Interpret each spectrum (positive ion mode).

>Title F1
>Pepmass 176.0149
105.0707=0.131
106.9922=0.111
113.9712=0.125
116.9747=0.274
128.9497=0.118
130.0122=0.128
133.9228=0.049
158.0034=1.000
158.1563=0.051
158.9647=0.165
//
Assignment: Likely inorganic or metal-containing ion. This scan alone may not settle the call. Confidence 0.56. Retention 1.1 min.

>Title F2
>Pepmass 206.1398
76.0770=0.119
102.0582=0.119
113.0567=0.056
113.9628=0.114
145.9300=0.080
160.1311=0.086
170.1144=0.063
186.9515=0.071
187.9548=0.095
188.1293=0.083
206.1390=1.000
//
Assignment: Ion formula C9H20NO4+; adduct and structure open. Retention 2.6 min.

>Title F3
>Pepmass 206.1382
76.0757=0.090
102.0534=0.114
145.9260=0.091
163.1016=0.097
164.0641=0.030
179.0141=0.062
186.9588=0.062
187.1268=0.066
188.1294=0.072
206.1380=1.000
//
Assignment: Ion formula C9H20NO4+; adduct and structure open. Retention 2.2 min.

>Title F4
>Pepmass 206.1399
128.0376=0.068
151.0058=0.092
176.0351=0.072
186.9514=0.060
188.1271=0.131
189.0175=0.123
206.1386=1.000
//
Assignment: Tentative composition C9H20NO4+. This scan alone may not settle the call. Retention 1.7 min.

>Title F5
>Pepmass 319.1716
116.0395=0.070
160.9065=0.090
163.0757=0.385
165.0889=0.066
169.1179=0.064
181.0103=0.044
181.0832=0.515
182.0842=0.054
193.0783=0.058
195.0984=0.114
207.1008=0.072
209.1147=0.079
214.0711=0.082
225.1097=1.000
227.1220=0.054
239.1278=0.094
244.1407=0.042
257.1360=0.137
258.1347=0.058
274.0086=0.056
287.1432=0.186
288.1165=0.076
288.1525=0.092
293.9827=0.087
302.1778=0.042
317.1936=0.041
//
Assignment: Tentative composition C11H23N6O5+. Confidence 0.57. Retention 2.6 min.
Possible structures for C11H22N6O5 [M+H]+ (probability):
  COCN(CO)c1nc(NCO)nc(N(COC)COC)n1, p=8%
  COCNc1nc(N(CO)COC)nc(N(CO)COC)n1, p=6%
  none of these, p=86%
Assigned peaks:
  257.1360: C9H17N6O3+
  244.1407: C9H18N5O3+
  225.1097: C8H13N6O2+
  209.1147: C8H13N6O+
  195.0984: C6H15N2O5+
  181.0832: C8H11N3O2+•
  165.0889: C6H9N6+

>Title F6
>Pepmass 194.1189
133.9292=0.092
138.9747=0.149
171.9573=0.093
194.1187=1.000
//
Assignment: Tentative composition C11H16NO2+. This scan alone may not settle the call. Retention 1.7 min.

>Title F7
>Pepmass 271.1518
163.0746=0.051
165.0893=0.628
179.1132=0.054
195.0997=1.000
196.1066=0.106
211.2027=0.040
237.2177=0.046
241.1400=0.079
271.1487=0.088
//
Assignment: Tentative composition C10H19N6O3+. Another ion of the same compound would help confirm this. Confidence 0.85. Retention 2.7 min.
Assigned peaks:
  271.1487: precursor
  241.1400: C9H17N6O2+
  195.0997: C7H11N6O+
  179.1132: C5H15N4O3+

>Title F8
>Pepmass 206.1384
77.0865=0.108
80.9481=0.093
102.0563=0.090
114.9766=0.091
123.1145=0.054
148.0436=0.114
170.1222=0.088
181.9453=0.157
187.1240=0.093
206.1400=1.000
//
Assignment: Tentative composition C9H20NO4+. This scan alone may not settle the call. Retention 1.3 min.

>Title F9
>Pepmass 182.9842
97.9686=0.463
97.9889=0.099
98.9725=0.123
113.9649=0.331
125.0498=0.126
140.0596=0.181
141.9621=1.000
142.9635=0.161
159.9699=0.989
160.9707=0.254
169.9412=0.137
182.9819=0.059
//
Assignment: Likely inorganic or metal-containing ion. Confidence 0.80. Retention 2.5 min.

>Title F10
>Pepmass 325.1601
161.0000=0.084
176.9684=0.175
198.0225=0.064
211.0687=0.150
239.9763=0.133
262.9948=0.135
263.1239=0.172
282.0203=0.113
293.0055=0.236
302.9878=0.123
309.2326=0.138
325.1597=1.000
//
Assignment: Ion formula C11H22N6NaO4+; adduct and structure open. Another ion of the same compound would help confirm this. Retention 2.8 min.

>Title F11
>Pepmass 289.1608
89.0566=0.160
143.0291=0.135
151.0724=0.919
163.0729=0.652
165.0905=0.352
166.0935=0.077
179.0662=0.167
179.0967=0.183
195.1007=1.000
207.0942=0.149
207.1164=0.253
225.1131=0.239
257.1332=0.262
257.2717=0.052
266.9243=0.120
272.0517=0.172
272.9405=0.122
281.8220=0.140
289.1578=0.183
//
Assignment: Tentatively COCN(CO)c1nc(N)nc(N(COC)COC)n1 (C10H20N6O4, [M+H]+). This scan alone may not settle the call. Confidence 0.62. Retention 2.3 min.
Possible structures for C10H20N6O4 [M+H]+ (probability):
  COCN(CO)c1nc(N)nc(N(COC)COC)n1, p=62%
  COCNc1nc(NCOC)nc(N(CO)COC)n1, p=3%
  none of these, p=35%
Assigned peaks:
  195.1007: C9H13N3O2+•
  165.0905: C8H11N3O+•
  163.0729: C8H9N3O+•

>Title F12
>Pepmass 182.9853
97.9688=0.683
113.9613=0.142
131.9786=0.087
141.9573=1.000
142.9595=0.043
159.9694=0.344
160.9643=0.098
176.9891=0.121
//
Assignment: Likely inorganic or metal-containing ion. Confidence 0.80. Retention 1.9 min.

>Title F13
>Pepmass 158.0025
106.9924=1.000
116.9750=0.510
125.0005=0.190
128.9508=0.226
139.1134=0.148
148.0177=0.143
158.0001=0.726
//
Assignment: Likely inorganic or metal-containing ion. This scan alone may not settle the call. Confidence 0.65. Retention 2.7 min.

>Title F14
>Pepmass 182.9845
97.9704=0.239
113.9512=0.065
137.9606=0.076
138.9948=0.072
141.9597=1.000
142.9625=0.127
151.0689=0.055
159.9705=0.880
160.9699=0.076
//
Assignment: Likely inorganic or metal-containing ion. Confidence 0.80. Retention 0.8 min.

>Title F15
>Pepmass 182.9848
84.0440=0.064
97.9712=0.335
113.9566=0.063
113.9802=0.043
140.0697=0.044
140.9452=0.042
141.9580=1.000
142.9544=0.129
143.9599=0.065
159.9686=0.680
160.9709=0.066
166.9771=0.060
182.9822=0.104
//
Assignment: Likely inorganic or metal-containing ion. Confidence 0.80. Retention 1.4 min.

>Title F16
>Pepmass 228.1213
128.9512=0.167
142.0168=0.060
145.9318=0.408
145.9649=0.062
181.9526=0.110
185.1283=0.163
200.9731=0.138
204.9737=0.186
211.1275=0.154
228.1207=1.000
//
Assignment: Ion formula C9H19NNaO4+; adduct and structure open. Another ion of the same compound would help confirm this. Retention 2.3 min.

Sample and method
Organism or sample type: Homo sapiens
Acquired on: maXis
Sample: dentition stage: Mixed; material: saliva; clinical group: healthy, caries free; extract: methanol-water (4:1); method: C18 reverse phase, ESI positive, maXis
Title: Children Saliva
Repository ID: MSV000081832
